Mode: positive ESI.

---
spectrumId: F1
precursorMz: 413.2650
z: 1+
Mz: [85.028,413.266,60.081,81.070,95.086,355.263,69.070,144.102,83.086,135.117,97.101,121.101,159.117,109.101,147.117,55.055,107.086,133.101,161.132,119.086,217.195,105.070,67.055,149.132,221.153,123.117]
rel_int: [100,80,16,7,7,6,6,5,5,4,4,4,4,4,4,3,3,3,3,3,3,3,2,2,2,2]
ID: Ion C24H38NaO4+, likely [M+Na]+ of C24H38O4; structure open. A better scan would help confirm this. RT = 245 s.
Candidates for C24H38O4 [M+Na]+, with the chance of each: 3a,7k-chenodeoxy-cholic-acid, CC(CCC(=O)O)C1CCC2C3C(=O)CC4CC(O)CCC4(C)C3CCC12C 0.12; CC(CCC(=O)O)C1CCC2C3CC(=O)C4CC(O)CCC4(C)C3CCC12C 0.06; other 0.82
Annotated peaks: 69.070 = C5H9+; 81.070 = C6H9+; 83.086 = C6H11+; 85.028 = C4H5O2+; 95.086 = C7H11+; 97.101 = C7H13+; 121.101 = C9H13+; 135.117 = C10H15+; 159.117 = C12H15+; 355.263 = C24H35O2+ loss of H3NaO2; 413.266 = precursor

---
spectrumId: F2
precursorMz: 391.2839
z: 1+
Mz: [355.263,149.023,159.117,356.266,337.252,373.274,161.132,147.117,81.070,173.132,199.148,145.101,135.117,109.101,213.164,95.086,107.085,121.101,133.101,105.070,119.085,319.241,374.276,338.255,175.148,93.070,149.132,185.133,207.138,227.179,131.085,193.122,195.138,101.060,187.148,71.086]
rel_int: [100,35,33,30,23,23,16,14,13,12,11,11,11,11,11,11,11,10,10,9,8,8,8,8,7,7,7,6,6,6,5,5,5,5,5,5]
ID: [M+H]+ of C24H38O4; probably 12-Ketolithocholic acid, CC(CCC(=O)O)C1CCC2C3CCC4CC(O)CCC4(C)C3CC(=O)C12C or a near isomer. Likely class: Steroids and steroid derivatives. RT = 236 s.
Candidates for C24H38O4 [M+H]+, with the chance of each: 12-Ketolithocholic acid, CC(CCC(=O)O)C1CCC2C3CCC4CC(O)CCC4(C)C3CC(=O)C12C 0.27; 3beta-Hydroxy-11-oxo-5beta-cholan-24-oic Acid, CC(CCC(=O)O)C1CCC2C3CCC4CC(O)CCC4(C)C3C(=O)CC12C 0.12; 3alpha,7beta-Dihydroxy-5beta-chol-22-en-24-oic Acid, CC(C=CC(=O)O)C1CCC2C3C(O)CC4CC(O)CCC4(C)C3CCC12C 0.06; 7beta-Hydroxy-12-oxo-5beta-cholan-24-oic Acid, CC(CCC(=O)O)C1CCC2C3C(O)CC4CCCCC4(C)C3CC(=O)C12C 0.05; other 0.50
Annotated peaks: 71.086 = C5H11+; 81.070 = C6H9+; 93.070 = C7H9+; 95.086 = C7H11+; 101.060 = C5H9O2+; 105.070 = C8H9+; 107.085 = C8H11+; 109.101 = C8H13+; 119.085 = C9H11+; 121.101 = C9H13+; 131.085 = C10H11+; 133.101 = C10H13+; 135.117 = C10H15+; 145.101 = C11H13+; 147.117 = C11H15+; 149.023 = C8H5O3+; 149.132 = C11H17+; 159.117 = C12H15+; 161.132 = C12H17+; 173.132 = C13H17+; 175.148 = C13H19+; 185.133 = C14H17+; 187.148 = C14H19+; 193.122 = C12H17O2+ loss of C12H22O2; 195.138 = C12H19O2+ loss of C12H20O2; 199.148 = C15H19+ loss of C9H20O4; 207.138 = C13H19O2+ loss of C11H20O2; 213.164 = C16H21+ loss of C8H18O4; 227.179 = C17H23+ loss of C7H16O4; 319.241 = C24H31+ loss of H8O4; 337.252 = C24H33O+ loss of 3 H2O; 355.263 = C24H35O2+ loss of 2 H2O; 373.274 = C24H37O3+ loss of H2O

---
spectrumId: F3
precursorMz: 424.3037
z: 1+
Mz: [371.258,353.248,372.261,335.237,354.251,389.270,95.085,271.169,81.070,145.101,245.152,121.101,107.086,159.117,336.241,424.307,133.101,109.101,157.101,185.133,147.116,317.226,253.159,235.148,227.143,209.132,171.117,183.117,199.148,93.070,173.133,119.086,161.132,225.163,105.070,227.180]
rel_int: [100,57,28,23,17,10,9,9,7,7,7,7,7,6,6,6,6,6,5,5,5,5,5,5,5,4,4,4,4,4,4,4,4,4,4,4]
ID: Ion C24H42NO5+, likely [M+NH4]+ of C24H38O5; structure open. Likely class: Steroids and steroid derivatives. A better scan would help confirm this. RT = 236 s.
Candidates for C24H38O5 [M+NH4]+, with the chance of each: 3-alpha-7-beta-12-keto, CC(CCC(=O)O)C1CCC2C3C(O)CC4CC(O)CCC4(C)C3CC(=O)C12C 0.23; 7-Ketodeoxycholic acid, CC(CCC(=O)O)C1CCC2C3C(=O)CC4CC(O)CCC4(C)C3CC(O)C12C 0.11; 3beta,7alpha,12alpha-Trihydroxychol-5-en-24-oic Acid, CC(CCC(=O)O)C1CCC2C3C(O)C=C4CC(O)CCC4(C)C3CC(O)C12C 0.05; 3-Dehydrocholic acid, CC(CCC(=O)O)C1CCC2C3C(O)CC4CC(=O)CCC4(C)C3CC(O)C12C 0.04; other 0.57
Annotated peaks: 81.070 = C6H9+; 93.070 = C7H9+; 95.085 = C7H11+; 107.086 = C8H11+; 109.101 = C8H13+; 119.086 = C9H11+; 121.101 = C9H13+; 133.101 = C10H13+; 145.101 = C11H13+; 147.116 = C11H15+; 157.101 = C12H13+; 159.117 = C12H15+; 161.132 = C12H17+; 171.117 = C13H15+; 173.133 = C13H17+; 183.117 = C14H15+; 185.133 = C14H17+; 199.148 = C15H19+; 209.132 = C16H17+; 225.163 = C17H21+ loss of C7H21NO5; 227.143 = C16H19O+ loss of C8H23NO4; 335.237 = C24H31O+ loss of H11NO4; 353.248 = C24H33O2+ loss of H9NO3; 371.258 = C24H35O3+ loss of 2 H2O + NH3; 389.270 = C24H37O4+ loss of H2O + NH3; 424.307 = precursor

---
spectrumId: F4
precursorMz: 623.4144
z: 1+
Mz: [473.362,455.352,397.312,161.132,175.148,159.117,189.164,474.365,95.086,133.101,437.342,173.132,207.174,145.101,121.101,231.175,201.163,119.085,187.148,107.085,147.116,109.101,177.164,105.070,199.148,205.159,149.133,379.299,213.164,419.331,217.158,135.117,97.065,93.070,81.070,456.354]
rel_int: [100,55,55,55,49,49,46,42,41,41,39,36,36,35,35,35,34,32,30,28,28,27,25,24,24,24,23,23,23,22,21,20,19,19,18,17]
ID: Ion C35H59O9+, likely [M+H]+ of C35H58O9; structure open. Likely class: Prenol lipids. RT = 240 s.
Annotated peaks: 81.070 = C6H9+; 93.070 = C7H9+; 95.086 = C7H11+; 97.065 = C6H9O+; 105.070 = C8H9+; 107.085 = C8H11+; 109.101 = C8H13+; 119.085 = C9H11+; 121.101 = C9H13+; 133.101 = C10H13+; 135.117 = C10H15+; 145.101 = C11H13+; 147.116 = C11H15+; 149.133 = C11H17+; 159.117 = C12H15+; 161.132 = C12H17+; 173.132 = C13H17+; 175.148 = C13H19+; 177.164 = C13H21+; 187.148 = C14H19+; 189.164 = C14H21+; 199.148 = C15H19+; 201.163 = C15H21+; 205.159 = C14H21O+; 207.174 = C14H23O+; 213.164 = C16H21+; 217.158 = C15H21O+; 231.175 = C16H23O+; 397.312 = C27H41O2+; 455.352 = C30H47O3+ loss of C5H12O6; 473.362 = C30H49O4+ loss of C5H10O5

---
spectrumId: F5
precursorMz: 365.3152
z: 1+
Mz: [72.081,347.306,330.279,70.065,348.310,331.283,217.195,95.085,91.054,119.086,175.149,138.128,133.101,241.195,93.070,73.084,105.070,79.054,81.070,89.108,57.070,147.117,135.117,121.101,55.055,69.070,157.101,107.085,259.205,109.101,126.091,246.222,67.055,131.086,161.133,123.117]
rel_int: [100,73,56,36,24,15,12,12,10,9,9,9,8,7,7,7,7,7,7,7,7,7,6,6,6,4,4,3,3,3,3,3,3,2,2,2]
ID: Tentatively the lipid FA 18:3;O amide of putrescine (C22H40N2O2, [M+H]+). RT = 248 s.
Annotated peaks: 55.055 = C4H7+; 57.070 = C4H9+; 70.065 = C4H8N+; 72.081 = C4H10N+; 79.054 = C6H7+; 81.070 = C6H9+; 89.108 = C4H13N2+; 91.054 = C7H7+; 93.070 = C7H9+; 95.085 = C7H11+; 105.070 = C8H9+; 119.086 = C9H11+; 121.101 = C9H13+; 133.101 = C10H13+; 135.117 = C10H15+; 138.128 = C9H16N+; 147.117 = C11H15+; 175.149 = C13H19+ loss of C9H22N2O2; 217.195 = C16H25+ loss of C6H16N2O2; 330.279 = C22H36NO+ loss of H2O + NH3; 347.306 = C22H39N2O+ loss of H2O

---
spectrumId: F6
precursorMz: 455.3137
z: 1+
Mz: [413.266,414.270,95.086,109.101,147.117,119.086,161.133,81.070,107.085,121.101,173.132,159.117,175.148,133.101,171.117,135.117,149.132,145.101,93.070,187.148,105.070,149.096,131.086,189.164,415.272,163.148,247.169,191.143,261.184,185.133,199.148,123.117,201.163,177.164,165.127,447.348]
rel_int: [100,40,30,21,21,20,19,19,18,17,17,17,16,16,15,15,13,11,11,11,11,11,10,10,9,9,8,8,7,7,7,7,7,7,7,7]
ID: Ion formula probably C29H43O4+. Another ion of the same compound would help confirm this. RT = 249 s.
Annotated peaks: 81.070 = C6H9+; 93.070 = C7H9+; 95.086 = C7H11+; 105.070 = C8H9+; 107.085 = C8H11+; 109.101 = C8H13+; 119.086 = C9H11+; 121.101 = C9H13+; 123.117 = C9H15+; 131.086 = C10H11+; 133.101 = C10H13+; 135.117 = C10H15+; 145.101 = C11H13+; 147.117 = C11H15+; 149.096 = C10H13O+; 149.132 = C11H17+; 159.117 = C12H15+; 161.133 = C12H17+; 163.148 = C12H19+; 165.127 = C11H17O+; 171.117 = C13H15+; 173.132 = C13H17+; 175.148 = C13H19+; 177.164 = C13H21+; 185.133 = C14H17+; 187.148 = C14H19+; 189.164 = C14H21+; 191.143 = C13H19O+; 199.148 = C15H19+; 201.163 = C15H21+; 247.169 = C16H23O2+; 261.184 = C17H25O2+ loss of C12H18O2; 413.266 = C26H37O4+ loss of C3H6

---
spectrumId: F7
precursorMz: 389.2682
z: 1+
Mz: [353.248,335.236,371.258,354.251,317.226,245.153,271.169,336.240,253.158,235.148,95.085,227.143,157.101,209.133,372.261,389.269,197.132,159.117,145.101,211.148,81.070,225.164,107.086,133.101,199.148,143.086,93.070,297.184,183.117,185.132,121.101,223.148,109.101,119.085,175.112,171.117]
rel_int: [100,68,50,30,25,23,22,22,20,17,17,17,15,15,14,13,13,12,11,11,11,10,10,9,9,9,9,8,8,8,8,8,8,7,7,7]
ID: Likely 7-Ketodeoxycholic acid, CC(CCC(=O)O)C1CCC2C3C(=O)CC4CC(O)CCC4(C)C3CC(O)C12C (C24H38O5, [M+H-H2O]+). Likely class: Steroids and steroid derivatives. RT = 237 s.
Candidates, with the chance of each: 7-Ketodeoxycholic acid, CC(CCC(=O)O)C1CCC2C3C(=O)CC4CC(O)CCC4(C)C3CC(O)C12C as [M+H-H2O]+ 0.70; CC(CCC(=O)O)C1CCC2C3=CCC4CC(O)CCC4(C)C3=CC(O)C21C as [M+H]+ 0.04; other 0.26
Annotated peaks: 81.070 = C6H9+; 93.070 = C7H9+; 95.085 = C7H11+; 107.086 = C8H11+; 109.101 = C8H13+; 119.085 = C9H11+; 121.101 = C9H13+; 133.101 = C10H13+; 143.086 = C11H11+; 145.101 = C11H13+; 157.101 = C12H13+; 159.117 = C12H15+; 171.117 = C13H15+; 175.112 = C12H15O+; 183.117 = C14H15+; 185.132 = C14H17+; 197.132 = C15H17+ loss of C9H20O4; 199.148 = C15H19+ loss of C9H18O4; 209.133 = C16H17+ loss of C8H20O4; 211.148 = C16H19+ loss of C8H18O4; 225.164 = C17H21+ loss of C7H16O4; 227.143 = C16H19O+ loss of C8H18O3; 245.153 = C16H21O2+ loss of C8H16O2; 271.169 = C18H23O2+ loss of C6H14O2; 317.226 = C24H29+ loss of H8O4; 335.236 = C24H31O+ loss of 3 H2O; 353.248 = C24H33O2+ loss of 2 H2O; 371.258 = C24H35O3+ loss of H2O; 389.269 = precursor

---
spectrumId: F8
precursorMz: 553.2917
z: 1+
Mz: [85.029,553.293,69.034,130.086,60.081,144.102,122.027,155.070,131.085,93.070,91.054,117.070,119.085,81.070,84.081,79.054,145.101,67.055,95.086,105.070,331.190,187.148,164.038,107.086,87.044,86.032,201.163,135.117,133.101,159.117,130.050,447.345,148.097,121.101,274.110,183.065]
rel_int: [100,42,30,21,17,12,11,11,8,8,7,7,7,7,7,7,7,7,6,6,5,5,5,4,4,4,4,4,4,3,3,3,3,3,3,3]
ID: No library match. No confident formula. Fragments with one fitting formula: 145.101 C11H13+, 131.085 C10H11+, 119.085 C9H11+, 117.070 C9H9+, 105.070 C8H9+, 95.086 C7H11+, 93.070 C7H9+, 91.054 C7H7+, 85.029 C4H5O2+, 84.081 C5H10N+, 81.070 C6H9+, 79.054 C6H7+, 69.034 C4H5O+, 67.055 C5H7+, 60.081 C3H10N+. Possible markers: 85.029 (the acylcarnitine marker). RT = 242 s

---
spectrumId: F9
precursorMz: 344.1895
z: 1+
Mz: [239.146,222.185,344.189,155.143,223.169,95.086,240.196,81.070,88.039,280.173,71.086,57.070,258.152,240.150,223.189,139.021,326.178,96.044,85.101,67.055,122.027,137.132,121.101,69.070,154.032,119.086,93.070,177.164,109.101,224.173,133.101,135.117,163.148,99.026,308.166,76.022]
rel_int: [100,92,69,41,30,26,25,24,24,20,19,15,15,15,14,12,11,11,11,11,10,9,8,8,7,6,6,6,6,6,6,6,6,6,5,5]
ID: Ion C17H30NO4S+, likely [M+H]+ of C17H29NO4S; structure open. Likely class: Carboxylic acids and derivatives. RT = 247 s.
Annotated peaks: 57.070 = C4H9+; 67.055 = C5H7+; 69.070 = C5H9+; 71.086 = C5H11+; 76.022 = C2H6NS+; 81.070 = C6H9+; 85.101 = C6H13+; 88.039 = C3H6NO2+; 93.070 = C7H9+; 95.086 = C7H11+; 96.044 = C5H6NO+; 99.026 = C5H7S+; 109.101 = C8H13+; 119.086 = C9H11+; 121.101 = C9H13+; 122.027 = C3H8NO2S+; 133.101 = C10H13+; 135.117 = C10H15+; 137.132 = C10H17+; 139.021 = C7H7OS+; 154.032 = C7H8NOS+ loss of C10H22O3; 155.143 = C10H19O+ loss of C7H11NO3S; 163.148 = C12H19+ loss of C5H11NO4S; 177.164 = C13H21+ loss of C4H9NO4S; 222.185 = C14H24NO+ loss of C3H6O3S; 223.169 = C14H23O2+ loss of C3H7NO2S; 239.146 = C14H23OS+ loss of C3H7NO3; 240.196 = C14H26NO2+ loss of C3H4O2S; 258.152 = C13H24NO2S+ loss of C4H6O2; 280.173 = C16H26NOS+ loss of CH2O2 + H2O; 308.166 = C17H26NO2S+ loss of 2 H2O; 326.178 = C17H28NO3S+ loss of H2O; 344.189 = precursor

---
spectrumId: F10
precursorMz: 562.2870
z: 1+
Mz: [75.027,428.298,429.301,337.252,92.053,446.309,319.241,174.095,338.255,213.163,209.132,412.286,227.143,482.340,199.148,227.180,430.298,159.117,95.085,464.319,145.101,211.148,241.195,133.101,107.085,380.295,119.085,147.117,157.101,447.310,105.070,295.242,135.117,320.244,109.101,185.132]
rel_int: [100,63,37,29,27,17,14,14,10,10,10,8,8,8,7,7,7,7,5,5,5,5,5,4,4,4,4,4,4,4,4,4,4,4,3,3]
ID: Ion C27H48NO7S2+, likely [M+H]+ of C27H47NO7S2; structure open. Likely class: Steroids and steroid derivatives. RT = 231 s.
Candidates for C27H47NO7S2 [M+H]+, with the chance of each: CSCCNC(=O)CCC(C)C1CCC2C3C(O)CC4CC(OS(=O)(=O)O)CCC4(C)C3CC(O)C12C (in silico) 0.12; CSCCNC(=O)CCC(C)C1CCC2C3C(OS(=O)(=O)O)CC4CC(O)CCC4(C)C3CC(O)C12C (in silico) 0.04; other 0.84
Annotated peaks: 75.027 = C3H7S+; 92.053 = C3H10NS+; 95.085 = C7H11+; 107.085 = C8H11+; 133.101 = C10H13+; 145.101 = C11H13+; 159.117 = C12H15+; 174.095 = C8H16NOS+; 199.148 = C15H19+; 209.132 = C16H17+; 211.148 = C16H19+; 213.163 = C16H21+; 227.143 = C16H19O+; 227.180 = C17H23+; 241.195 = C18H25+; 319.241 = C24H31+; 337.252 = C24H33O+; 380.295 = C26H38NO+ loss of CH10O6S2; 428.298 = C23H42NO6+ loss of C4H6OS2; 429.301 = C24H45O4S+ loss of C3H3NO3S; 430.298 = C23H44NO4S+ loss of C4H4O3S; 446.309 = C23H44NO7+ loss of C4H4S2; 464.319 = C27H46NO3S+ loss of H2O4S

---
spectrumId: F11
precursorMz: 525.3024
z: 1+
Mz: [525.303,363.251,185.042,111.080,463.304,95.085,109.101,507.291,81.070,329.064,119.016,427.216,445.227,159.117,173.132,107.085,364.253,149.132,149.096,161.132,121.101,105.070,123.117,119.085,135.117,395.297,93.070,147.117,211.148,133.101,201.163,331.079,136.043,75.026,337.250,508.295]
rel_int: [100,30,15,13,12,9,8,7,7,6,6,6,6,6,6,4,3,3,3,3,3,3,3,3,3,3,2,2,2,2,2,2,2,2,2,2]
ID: Ion formula probably C26H46NaO9+. A better scan would help confirm this. RT = 235 s.
Annotated peaks: 81.070 = C6H9+; 93.070 = C7H9+; 95.085 = C7H11+; 105.070 = C8H9+; 107.085 = C8H11+; 109.101 = C8H13+; 111.080 = C7H11O+; 119.085 = C9H11+; 121.101 = C9H13+; 123.117 = C9H15+; 133.101 = C10H13+; 135.117 = C10H15+; 147.117 = C11H15+; 149.096 = C10H13O+; 149.132 = C11H17+; 159.117 = C12H15+; 161.132 = C12H17+; 173.132 = C13H17+; 185.042 = C6H10NaO5+; 201.163 = C15H21+; 211.148 = C16H19+; 363.251 = C20H36NaO4+ loss of C6H10O5; 463.304 = C25H44NaO6+ loss of CH2O3; 507.291 = C26H44NaO8+ loss of H2O; 525.303 = precursor

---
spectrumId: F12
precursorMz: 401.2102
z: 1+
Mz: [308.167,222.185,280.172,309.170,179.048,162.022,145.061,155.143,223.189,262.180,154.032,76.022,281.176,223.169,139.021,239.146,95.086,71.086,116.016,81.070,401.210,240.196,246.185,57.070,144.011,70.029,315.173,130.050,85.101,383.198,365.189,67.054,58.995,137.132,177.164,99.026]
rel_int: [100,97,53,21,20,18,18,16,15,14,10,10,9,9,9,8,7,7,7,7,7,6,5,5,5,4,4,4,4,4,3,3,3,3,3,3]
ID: Ion C19H33N2O5S+, likely [M+H]+ of C19H32N2O5S; structure open. Likely class: Carboxylic acids and derivatives. RT = 245 s.
Annotated peaks: 57.070 = C4H9+; 70.029 = C3H4NO+; 71.086 = C5H11+; 76.022 = C2H6NS+; 81.070 = C6H9+; 95.086 = C7H11+; 116.016 = C4H6NOS+; 130.050 = C5H8NO3+; 139.021 = C7H7OS+; 144.011 = C5H6NO2S+; 145.061 = C5H9N2O3+; 154.032 = C7H8NOS+; 155.143 = C10H19O+; 162.022 = C5H8NO3S+; 222.185 = C14H24NO+ loss of C5H9NO4S; 223.169 = C14H23O2+ loss of C5H10N2O3S; 239.146 = C14H23OS+ loss of C5H10N2O4; 240.196 = C14H26NO2+ loss of C5H7NO3S; 246.185 = C16H24NO+ loss of C3H9NO4S; 262.180 = C16H24NO2+ loss of C3H9NO3S; 280.172 = C16H26NOS+ loss of C3H7NO4; 308.167 = C17H26NO2S+ loss of C2H7NO3; 315.173 = C15H27N2O3S+ loss of C4H6O2; 401.210 = precursor

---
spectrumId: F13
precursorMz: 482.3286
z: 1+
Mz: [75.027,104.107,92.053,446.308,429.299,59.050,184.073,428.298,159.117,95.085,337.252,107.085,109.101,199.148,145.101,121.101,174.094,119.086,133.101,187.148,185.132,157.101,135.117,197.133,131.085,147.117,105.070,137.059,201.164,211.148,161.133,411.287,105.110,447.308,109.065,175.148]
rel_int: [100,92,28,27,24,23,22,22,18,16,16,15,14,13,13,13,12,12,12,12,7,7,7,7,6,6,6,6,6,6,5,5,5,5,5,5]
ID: [M+H]+ of C27H47NO4S; a weak lead is CSCCNC1CCC2(C)C(C1)CC(O)C1C2CC(O)C2(C)C(C(C)CCC(=O)O)CCC12 or something close to it. Likely class: Steroids and steroid derivatives. RT = 239 s.
Candidates for C27H47NO4S [M+H]+, with the chance of each: CSCCNC(=O)CCC(C)C1CCC2C3C(O)CC4CC(O)CCC4(C)C3CC(O)C12C 0.30; CSCCNC(=O)CCC(C)C1CCC2C3C(O)C(O)C4CC(O)CCC4(C)C3CCC12C 0.26; CSCCNC1CCC2(C)C(C1)CC(O)C1C2CC(O)C2(C)C(C(C)CCC(=O)O)CCC12 0.05; other 0.39
Annotated peaks: 59.050 = C3H7O+; 75.027 = C3H7S+; 92.053 = C3H10NS+; 95.085 = C7H11+; 104.107 = C5H14NO+; 105.070 = C8H9+; 107.085 = C8H11+; 109.065 = C7H9O+; 109.101 = C8H13+; 119.086 = C9H11+; 121.101 = C9H13+; 131.085 = C10H11+; 133.101 = C10H13+; 135.117 = C10H15+; 137.059 = C8H9O2+; 145.101 = C11H13+; 147.117 = C11H15+; 157.101 = C12H13+; 159.117 = C12H15+; 161.133 = C12H17+; 174.094 = C8H16NOS+; 175.148 = C13H19+; 184.073 = C9H12O4+•; 185.132 = C14H17+; 187.148 = C14H19+; 197.133 = C15H17+; 199.148 = C15H19+; 201.164 = C15H21+; 211.148 = C16H19+; 337.252 = C24H33O+ loss of C3H15NO3S; 428.298 = C27H42NOS+ loss of 3 H2O; 446.308 = C27H44NO2S+ loss of 2 H2O

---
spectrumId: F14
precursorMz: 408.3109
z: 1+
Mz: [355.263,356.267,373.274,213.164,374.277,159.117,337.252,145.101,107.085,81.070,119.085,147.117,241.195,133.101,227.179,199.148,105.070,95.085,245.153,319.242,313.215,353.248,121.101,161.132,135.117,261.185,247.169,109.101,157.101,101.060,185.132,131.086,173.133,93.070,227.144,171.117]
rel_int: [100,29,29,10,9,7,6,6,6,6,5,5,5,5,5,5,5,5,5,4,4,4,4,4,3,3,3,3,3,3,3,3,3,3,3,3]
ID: [M+NH4]+ of C24H38O4; a weak lead is 7alpha-hydroxy-3-oxo-5beta-cholan-24-oate, CC(CCC(=O)O)C1CCC2C3C(O)CC4CC(=O)CCC4(C)C3CCC12C or something close to it. RT = 242 s.
Candidates for C24H38O4 [M+NH4]+, with the chance of each: Apocholic acid, CC(CCC(=O)O)C1CCC2=C3CCC4CC(O)CCC4(C)C3CC(O)C21C 0.30; 7alpha-hydroxy-3-oxo-5beta-cholan-24-oate, CC(CCC(=O)O)C1CCC2C3C(O)CC4CC(=O)CCC4(C)C3CCC12C 0.12; other 0.58
Annotated peaks: 81.070 = C6H9+; 95.085 = C7H11+; 105.070 = C8H9+; 107.085 = C8H11+; 119.085 = C9H11+; 133.101 = C10H13+; 145.101 = C11H13+; 147.117 = C11H15+; 159.117 = C12H15+; 199.148 = C15H19+; 213.164 = C16H21+ loss of C8H21NO4; 313.215 = C21H29O2+ loss of C3H13NO2; 319.242 = C24H31+ loss of H11NO4; 337.252 = C24H33O+ loss of H9NO3; 355.263 = C24H35O2+ loss of 2 H2O + NH3; 373.274 = C24H37O3+ loss of H2O + NH3

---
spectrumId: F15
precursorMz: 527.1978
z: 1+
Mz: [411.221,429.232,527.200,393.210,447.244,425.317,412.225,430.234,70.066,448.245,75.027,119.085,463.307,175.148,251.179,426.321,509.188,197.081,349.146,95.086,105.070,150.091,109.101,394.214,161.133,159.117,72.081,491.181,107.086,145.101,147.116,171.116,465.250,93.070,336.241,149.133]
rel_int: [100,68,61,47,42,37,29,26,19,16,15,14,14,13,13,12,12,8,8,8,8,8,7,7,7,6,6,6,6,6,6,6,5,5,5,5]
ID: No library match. Tentative formulas, best first: C31H31N2O4S+, score 0.09. Mass differences fit H2O to 509.188. Fragments with one fitting formula: 171.116 C13H15+, 161.133 C12H17+, 159.117 C12H15+, 149.133 C11H17+, 147.116 C11H15+, 145.101 C11H13+, 119.085 C9H11+, 109.101 C8H13+, 107.086 C8H11+, 105.070 C8H9+, 95.086 C7H11+, 93.070 C7H9+, 72.081 C4H10N+, 70.066 C4H8N+. Possible markers: 70.066 (proline immonium). RT = 249 s

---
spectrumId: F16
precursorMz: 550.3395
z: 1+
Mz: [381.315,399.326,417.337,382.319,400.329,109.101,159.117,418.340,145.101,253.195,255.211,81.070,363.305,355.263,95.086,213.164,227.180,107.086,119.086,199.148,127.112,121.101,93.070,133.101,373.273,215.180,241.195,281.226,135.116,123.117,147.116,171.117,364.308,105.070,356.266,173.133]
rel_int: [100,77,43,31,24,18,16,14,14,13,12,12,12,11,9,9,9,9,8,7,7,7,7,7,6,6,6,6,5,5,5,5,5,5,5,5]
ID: Ion C27H52NO8S+, likely [M+NH4]+ of C27H48O8S; structure open. RT = 230 s

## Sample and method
Source: Mus musculus
Instrument: Q Exactive
Preparation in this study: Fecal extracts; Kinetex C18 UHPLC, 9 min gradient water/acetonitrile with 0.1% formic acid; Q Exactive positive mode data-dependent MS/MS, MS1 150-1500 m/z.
Method: C18 UHPLC, Q Exactive, positive mode
Material: feces
Strain: C57BL/6N
Title: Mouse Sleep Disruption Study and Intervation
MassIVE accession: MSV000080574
